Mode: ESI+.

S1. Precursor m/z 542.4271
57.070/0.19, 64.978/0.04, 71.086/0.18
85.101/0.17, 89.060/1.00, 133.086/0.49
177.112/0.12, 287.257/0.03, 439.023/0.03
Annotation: Tentatively CCCCCCCCCCCOCCOCCOCCOCCOCCOCCOCCOCCO or a related isomer (C27H56O9, [M+NH4]+). (p = 0.59). RT 4.4 min.
Fragment ions: 177.112 C8H17O4+; 133.086 C6H13O3+; 89.060 C4H9O2+; 85.101 C6H13+; 71.086 C5H11+; 57.070 C4H9+
Structure candidates for C27H56O9 [M+NH4]+, most likely first: CCCCCCCCCCCOCCOCCOCCOCCOCCOCCOCCOCCO 59%; not listed 41%

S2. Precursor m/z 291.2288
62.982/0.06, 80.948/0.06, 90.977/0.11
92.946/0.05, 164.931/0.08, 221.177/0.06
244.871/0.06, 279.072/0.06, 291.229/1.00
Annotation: The ion is C17H32NaO2+. Another ion of the same compound would help confirm this. RT 4.4 min.

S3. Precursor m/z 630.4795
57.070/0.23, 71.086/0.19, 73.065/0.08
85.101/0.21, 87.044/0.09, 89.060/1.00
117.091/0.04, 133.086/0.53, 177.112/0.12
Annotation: Tentatively CCCCCCCCCCCOCCOCCOCCOCCOCCOCCOCCOCCOCCOCCO or a related isomer (C31H64O11, [M+NH4]+). Class: Organooxygen compounds. (p = 0.60). RT 4.4 min.
Fragment ions: 177.112 C8H17O4+; 133.086 C6H13O3+; 117.091 C6H13O2+; 89.060 C4H9O2+; 87.044 C4H7O2+; 85.101 C6H13+; 73.065 C4H9O+; 71.086 C5H11+; 57.070 C4H9+
Structure candidates for C31H64O11 [M+NH4]+, most likely first: CCCCCCCCCCCOCCOCCOCCOCCOCCOCCOCCOCCOCCOCCO 60%; not listed 40%

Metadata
Organism or sample type: Homo sapiens
Acquired on: Q Exactive
Sample metadata: method: C18 reverse phase, positive ESI, Q Exactive; extract: ethanol-water (9:1); run type: standard
